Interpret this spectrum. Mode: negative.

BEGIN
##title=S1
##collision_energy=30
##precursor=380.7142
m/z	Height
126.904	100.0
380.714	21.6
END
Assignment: Likely inorganic or metal-containing ion. tR 1.2 min.

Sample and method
Sample origin: Arabidopsis thaliana
MS platform: Thermo Q Exactive HF hybrid Orbitrap
Material: plant tissue
Method: HILIC amide, negative mode
Study: Arabidopsis Nit1 knockout metabolomics
